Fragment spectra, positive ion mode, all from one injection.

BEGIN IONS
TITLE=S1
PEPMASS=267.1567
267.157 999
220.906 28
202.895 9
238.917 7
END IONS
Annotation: The ion is C13H24NaO4+. A better scan would help confirm this. CE 20.

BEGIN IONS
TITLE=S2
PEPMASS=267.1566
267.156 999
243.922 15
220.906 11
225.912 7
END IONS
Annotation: The ion is C13H24NaO4+. A better scan would help confirm this. CE 10.

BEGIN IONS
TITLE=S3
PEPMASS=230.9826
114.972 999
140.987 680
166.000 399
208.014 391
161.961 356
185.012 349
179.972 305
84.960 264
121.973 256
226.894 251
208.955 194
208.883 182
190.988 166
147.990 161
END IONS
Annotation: Likely inorganic or metal-containing ion. CE 20.

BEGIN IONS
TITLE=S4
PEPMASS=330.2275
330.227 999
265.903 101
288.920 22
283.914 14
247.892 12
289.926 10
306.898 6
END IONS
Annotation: Ion formula probably C17H32NO5+. A better scan would help confirm this. CE 10.

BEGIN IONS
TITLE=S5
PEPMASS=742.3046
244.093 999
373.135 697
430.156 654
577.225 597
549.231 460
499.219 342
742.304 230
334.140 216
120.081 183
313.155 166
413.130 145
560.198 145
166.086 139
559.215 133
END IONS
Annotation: Ion formula probably C34H44N7O12+. CE 20.
Chance of each structure for C34H43N7O12 [M+H]+: NC(=O)CC(N)C(=O)NC(CCC(=O)O)C(=O)NC(CCC(=O)O)C(=O)NCC(=O)NC(Cc1ccccc1)C(=O)NC(Cc1ccccc1)C(=O)O (38%) | not listed (62%)
Peak assignments: 742.304: precursor | 577.225: C25H33N6O10+ | 560.198: C25H30N5O10+ | 559.215: C25H31N6O9+ | 549.231: C24H33N6O9+ | 430.156: C16H24N5O9+ | 413.130: C16H21N4O9+ | 373.135: C14H21N4O8+ | 334.140: C16H20N3O5+ | 313.155: C18H21N2O3+ | 244.093: C9H14N3O5+ | 166.086: C9H12NO2+ | 120.081: C8H10N+

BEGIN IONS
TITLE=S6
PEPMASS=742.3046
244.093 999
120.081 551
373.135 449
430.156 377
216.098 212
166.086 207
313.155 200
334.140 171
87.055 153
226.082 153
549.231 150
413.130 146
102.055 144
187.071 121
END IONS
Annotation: [M+H]+ of C34H43N7O12; probably NC(=O)CC(N)C(=O)NC(CCC(=O)O)C(=O)NC(CCC(=O)O)C(=O)NCC(=O)NC(Cc1ccccc1)C(=O)NC(Cc1ccccc1)C(=O)O or a near isomer. CE 25.
Chance of each structure for C34H43N7O12 [M+H]+: NC(=O)CC(N)C(=O)NC(CCC(=O)O)C(=O)NC(CCC(=O)O)C(=O)NCC(=O)NC(Cc1ccccc1)C(=O)NC(Cc1ccccc1)C(=O)O (71%) | not listed (29%)
Peak assignments: 549.231: C24H33N6O9+ | 430.156: C16H24N5O9+ | 413.130: C16H21N4O9+ | 373.135: C14H21N4O8+ | 334.140: C16H20N3O5+ | 313.155: C18H21N2O3+ | 244.093: C9H14N3O5+ | 226.082: C9H12N3O4+ | 216.098: C8H14N3O4+ | 187.071: C7H11N2O4+ | 166.086: C9H12NO2+ | 120.081: C8H10N+ | 102.055: C4H8NO2+ | 87.055: C3H7N2O+

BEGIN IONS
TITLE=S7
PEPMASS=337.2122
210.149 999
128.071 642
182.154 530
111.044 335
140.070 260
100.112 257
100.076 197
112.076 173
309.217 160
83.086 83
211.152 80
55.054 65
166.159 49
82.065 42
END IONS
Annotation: Ion formula probably C18H29N2O4+. CE 30.
Peak assignments: 309.217: C17H29N2O3+ | 210.149: C12H20NO2+ | 182.154: C11H20NO+ | 166.159: C11H20N+ | 140.070: C7H10NO2+ | 128.071: C6H10NO2+ | 112.076: C6H10NO+ | 111.044: C6H7O2+ | 100.112: C6H14N+ | 100.076: C5H10NO+ | 83.086: C6H11+ | 82.065: C5H8N+ | 55.054: C4H7+

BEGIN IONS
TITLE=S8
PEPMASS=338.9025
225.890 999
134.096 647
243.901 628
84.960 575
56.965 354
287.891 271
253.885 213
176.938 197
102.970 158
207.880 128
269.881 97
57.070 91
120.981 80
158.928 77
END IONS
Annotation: Likely inorganic or metal-containing ion. CE 50.

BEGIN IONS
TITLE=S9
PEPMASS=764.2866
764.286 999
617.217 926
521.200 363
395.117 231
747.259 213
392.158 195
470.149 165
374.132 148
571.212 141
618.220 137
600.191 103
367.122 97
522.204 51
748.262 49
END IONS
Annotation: Tentatively NC(=O)CC(N)C(=O)NC(CCC(=O)O)C(=O)NC(CCC(=O)O)C(=O)NCC(=O)NC(Cc1ccccc1)C(=O)NC(Cc1ccccc1)C(=O)O or a related isomer (C34H43N7O12, [M+Na]+). Likely class: Polypeptides. This ion alone may not settle the call. CE 30.
Peak assignments: 764.286: precursor | 747.259: C34H40N6NaO12+ | 617.217: C25H34N6NaO11+ | 600.191: C25H31N5NaO11+ | 571.212: C24H32N6NaO9+ | 470.149: C16H25N5NaO10+ | 392.158: C20H23N3NaO4+ | 374.132: C16H21N3NaO6+

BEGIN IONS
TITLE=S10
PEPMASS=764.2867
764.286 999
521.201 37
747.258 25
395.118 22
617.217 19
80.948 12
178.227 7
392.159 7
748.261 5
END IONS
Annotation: Tentatively NC(=O)CC(N)C(=O)NC(CCC(=O)O)C(=O)NC(CCC(=O)O)C(=O)NCC(=O)NC(Cc1ccccc1)C(=O)NC(Cc1ccccc1)C(=O)O or a related isomer (C34H43N7O12, [M+Na]+). Likely class: Polypeptides. This ion alone may not settle the call. CE 20.
Peak assignments: 764.286: precursor | 747.258: C34H40N6NaO12+ | 617.217: C25H34N6NaO11+

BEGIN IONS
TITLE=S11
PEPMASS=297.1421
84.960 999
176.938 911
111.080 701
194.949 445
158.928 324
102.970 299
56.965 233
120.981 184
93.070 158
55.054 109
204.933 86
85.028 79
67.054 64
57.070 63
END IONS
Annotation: Ion formula probably C12H22N2NaO5+. A better scan would help confirm this. Much of the strong signal is not assigned to this ion. CE 50.

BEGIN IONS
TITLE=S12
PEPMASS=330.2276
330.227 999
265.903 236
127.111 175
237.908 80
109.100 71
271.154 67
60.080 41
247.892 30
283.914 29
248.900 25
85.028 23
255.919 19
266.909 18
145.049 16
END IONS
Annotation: Ion formula probably C17H32NO5+. CE 20.

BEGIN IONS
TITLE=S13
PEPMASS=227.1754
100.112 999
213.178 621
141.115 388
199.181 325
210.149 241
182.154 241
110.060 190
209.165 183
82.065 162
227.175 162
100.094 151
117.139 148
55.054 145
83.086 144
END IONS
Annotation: [M+H]+ of C12H22N2O2; best candidate, uncertain: 1,8-diazacyclotetradecane-2,7-dione, O=C1CCCCC(=O)NCCCCCCN1. CE 25.
Chance of each structure for C12H22N2O2 [M+H]+: 1,8-diazacyclotetradecane-2,7-dione, O=C1CCCCC(=O)NCCCCCCN1 (55%) | not listed (45%)
Peak assignments: 227.175: precursor | 210.149: C12H20NO2+ | 209.165: C12H21N2O+ | 199.181: C11H23N2O+ | 182.154: C11H20NO+ | 117.139: C6H17N2+ | 110.060: C6H8NO+ | 100.112: C6H14N+ | 83.086: C6H11+ | 82.065: C5H8N+ | 55.054: C4H7+

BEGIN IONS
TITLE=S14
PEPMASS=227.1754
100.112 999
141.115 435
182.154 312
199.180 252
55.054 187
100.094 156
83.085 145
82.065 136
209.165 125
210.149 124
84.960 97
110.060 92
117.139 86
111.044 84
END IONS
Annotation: [M+H]+ of C12H22N2O2; best candidate, uncertain: 1,8-diazacyclotetradecane-2,7-dione, O=C1CCCCC(=O)NCCCCCCN1. CE 30.
Chance of each structure for C12H22N2O2 [M+H]+: 1,8-diazacyclotetradecane-2,7-dione, O=C1CCCCC(=O)NCCCCCCN1 (54%) | not listed (46%)
Peak assignments: 210.149: C12H20NO2+ | 209.165: C12H21N2O+ | 199.180: C11H23N2O+ | 182.154: C11H20NO+ | 117.139: C6H17N2+ | 111.044: C6H7O2+ | 110.060: C6H8NO+ | 100.112: C6H14N+ | 83.085: C6H11+ | 82.065: C5H8N+ | 55.054: C4H7+

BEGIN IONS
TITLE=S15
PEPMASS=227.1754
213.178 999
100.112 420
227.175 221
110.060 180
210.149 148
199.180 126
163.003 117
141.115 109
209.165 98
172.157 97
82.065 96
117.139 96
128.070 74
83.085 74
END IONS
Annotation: The ion is C12H23N2O2+. CE 20.

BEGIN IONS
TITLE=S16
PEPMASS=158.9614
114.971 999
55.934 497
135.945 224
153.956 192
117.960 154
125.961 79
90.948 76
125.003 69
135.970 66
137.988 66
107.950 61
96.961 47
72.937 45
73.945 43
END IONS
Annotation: Likely inorganic or metal-containing ion. CE 20.

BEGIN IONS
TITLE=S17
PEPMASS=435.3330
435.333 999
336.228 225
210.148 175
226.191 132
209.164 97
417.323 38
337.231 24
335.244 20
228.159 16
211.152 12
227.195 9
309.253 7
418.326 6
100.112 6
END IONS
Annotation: Ion formula probably C24H43N4O3+. A better scan would help confirm this. CE 20.
Peak assignments: 435.333: precursor | 417.323: C24H41N4O2+ | 336.228: C18H30N3O3+ | 335.244: C18H31N4O2+ | 228.159: C12H22NO3+ | 226.191: C12H24N3O+ | 210.148: C12H20NO2+ | 209.164: C12H21N2O+

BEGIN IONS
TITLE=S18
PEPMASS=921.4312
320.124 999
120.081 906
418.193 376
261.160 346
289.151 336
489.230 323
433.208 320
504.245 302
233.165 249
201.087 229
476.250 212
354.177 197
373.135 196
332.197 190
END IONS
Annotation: Ion C40H61N10O15+, likely [M+H]+ of C40H60N10O15; structure open. CE 25.
Peak assignments: 418.193: C16H28N5O8+ | 354.177: C15H24N5O5+ | 332.197: C18H26N3O3+ | 320.124: C15H18N3O5+ | 289.151: C11H21N4O5+ | 261.160: C15H21N2O2+ | 233.165: C14H21N2O+ | 201.087: C8H13N2O4+ | 120.081: C8H10N+

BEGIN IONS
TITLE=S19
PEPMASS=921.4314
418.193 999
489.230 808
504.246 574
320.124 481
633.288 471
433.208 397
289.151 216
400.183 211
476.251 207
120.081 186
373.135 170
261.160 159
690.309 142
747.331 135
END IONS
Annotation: Ion C40H61N10O15+, likely [M+H]+ of C40H60N10O15; structure open. A better scan would help confirm this. CE 20.
Peak assignments: 747.331: C33H47N8O12+ | 320.124: C15H18N3O5+ | 289.151: C11H21N4O5+ | 261.160: C15H21N2O2+ | 120.081: C8H10N+

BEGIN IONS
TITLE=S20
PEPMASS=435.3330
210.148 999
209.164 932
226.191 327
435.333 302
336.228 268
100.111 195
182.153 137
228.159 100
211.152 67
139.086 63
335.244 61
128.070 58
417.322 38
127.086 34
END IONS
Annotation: Ion C24H43N4O3+, likely [M+H]+ of C24H42N4O3; structure open. CE 30.
Peak assignments: 435.333: precursor | 336.228: C18H30N3O3+ | 335.244: C18H31N4O2+ | 228.159: C12H22NO3+ | 226.191: C12H24N3O+ | 210.148: C12H20NO2+ | 209.164: C12H21N2O+ | 182.153: C11H20NO+ | 139.086: C7H11N2O+ | 128.070: C6H10NO2+ | 100.111: C6H14N+

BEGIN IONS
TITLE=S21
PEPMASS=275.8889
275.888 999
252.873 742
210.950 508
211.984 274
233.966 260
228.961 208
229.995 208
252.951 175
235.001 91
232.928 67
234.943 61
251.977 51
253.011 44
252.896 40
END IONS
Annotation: Likely inorganic or metal-containing ion. CE 10.

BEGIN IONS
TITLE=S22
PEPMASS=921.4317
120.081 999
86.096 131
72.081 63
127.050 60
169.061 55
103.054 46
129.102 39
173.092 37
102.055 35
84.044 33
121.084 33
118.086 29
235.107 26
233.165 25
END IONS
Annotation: Ion formula probably C40H61N10O15+. A better scan would help confirm this. CE 50.
Peak assignments: 169.061: C7H9N2O3+ | 127.050: C5H7N2O2+ | 120.081: C8H10N+ | 103.054: C8H7+ | 86.096: C5H12N+ | 72.081: C4H10N+

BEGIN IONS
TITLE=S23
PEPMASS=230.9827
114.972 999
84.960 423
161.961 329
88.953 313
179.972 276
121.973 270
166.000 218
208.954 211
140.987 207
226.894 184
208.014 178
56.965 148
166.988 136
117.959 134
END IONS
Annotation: Likely inorganic or metal-containing ion. CE 25.

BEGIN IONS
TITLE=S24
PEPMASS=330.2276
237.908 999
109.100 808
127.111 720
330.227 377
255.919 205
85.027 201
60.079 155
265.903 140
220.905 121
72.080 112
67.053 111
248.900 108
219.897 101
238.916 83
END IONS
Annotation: Ion formula probably C17H32NO5+. CE 30.

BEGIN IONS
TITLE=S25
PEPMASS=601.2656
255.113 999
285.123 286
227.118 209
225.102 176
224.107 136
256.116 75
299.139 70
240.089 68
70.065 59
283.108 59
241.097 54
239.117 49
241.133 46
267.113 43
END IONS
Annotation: The ion is C33H37N4O7+. Likely class: Tetrapyrroles and derivatives. A better scan would help confirm this. CE 50.
Peak assignments: 299.139: C17H19N2O3+ | 285.123: C16H17N2O3+ | 283.108: C16H15N2O3+ | 267.113: C16H15N2O2+ | 255.113: C15H15N2O2+ | 241.133: C15H17N2O+ | 241.097: C14H13N2O2+ | 239.117: C15H15N2O+ | 227.118: C14H15N2O+ | 225.102: C14H13N2O+ | 224.107: C15H14NO+ | 70.065: C4H8N+

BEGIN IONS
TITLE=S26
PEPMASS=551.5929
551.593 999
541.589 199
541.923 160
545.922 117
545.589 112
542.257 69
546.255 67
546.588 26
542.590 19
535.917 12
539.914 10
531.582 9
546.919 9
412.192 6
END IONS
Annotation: Likely inorganic or metal-containing ion. CE 25.

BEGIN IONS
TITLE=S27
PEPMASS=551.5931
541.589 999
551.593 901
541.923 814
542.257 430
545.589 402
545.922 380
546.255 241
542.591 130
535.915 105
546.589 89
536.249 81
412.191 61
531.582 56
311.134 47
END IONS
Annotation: Likely inorganic or metal-containing ion. CE 30.

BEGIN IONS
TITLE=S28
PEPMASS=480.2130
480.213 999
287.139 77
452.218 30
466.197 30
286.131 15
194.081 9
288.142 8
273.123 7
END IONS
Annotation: Ion C26H30N3O6+, likely [M+H]+ of C26H29N3O6; structure open. Likely class: Tetrapyrroles and derivatives. CE 20.
Chance of each structure for C26H29N3O6 [M+H]+: C=CC1=C(C)C(=O)NC1=Cc1[nH]c(Cc2[nH]c(C=O)c(C)c2CCC(=O)O)c(CCC(=O)O)c1C (33%) | C=CC1=C(C)C(=Cc2[nH]c(Cc3[nH]c(C=O)c(C)c3CCC(=O)O)c(CCC(=O)O)c2C)NC1=O (20%) | not listed (47%)
Peak assignments: 480.213: precursor | 466.197: C25H28N3O6+ | 452.218: C25H30N3O5+ | 287.139: C16H19N2O3+ | 286.131: C16H18N2O3+• | 273.123: C15H17N2O3+ | 194.081: C10H12NO3+

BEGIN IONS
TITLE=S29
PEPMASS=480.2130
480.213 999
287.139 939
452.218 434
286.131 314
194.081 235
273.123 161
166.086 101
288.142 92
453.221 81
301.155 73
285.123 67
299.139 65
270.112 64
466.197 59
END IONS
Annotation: Tentatively C=CC1=C(C)C(=O)NC1=Cc1[nH]c(Cc2[nH]c(C=O)c(C)c2CCC(=O)O)c(CCC(=O)O)c1C or a related isomer (C26H29N3O6, [M+H]+). CE 30.
Chance of each structure for C26H29N3O6 [M+H]+: C=CC1=C(C)C(=O)NC1=Cc1[nH]c(Cc2[nH]c(C=O)c(C)c2CCC(=O)O)c(CCC(=O)O)c1C (33%) | C=CC1=C(C)C(=Cc2[nH]c(Cc3[nH]c(C=O)c(C)c3CCC(=O)O)c(CCC(=O)O)c2C)NC1=O (20%) | not listed (47%)
Peak assignments: 480.213: precursor | 466.197: C25H28N3O6+ | 452.218: C25H30N3O5+ | 301.155: C17H21N2O3+ | 299.139: C17H19N2O3+ | 287.139: C16H19N2O3+ | 286.131: C16H18N2O3+• | 285.123: C16H17N2O3+ | 273.123: C15H17N2O3+ | 270.112: C16H16NO3+ | 194.081: C10H12NO3+ | 166.086: C9H12NO2+

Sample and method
Species named by the depositors: Homo sapiens
Study: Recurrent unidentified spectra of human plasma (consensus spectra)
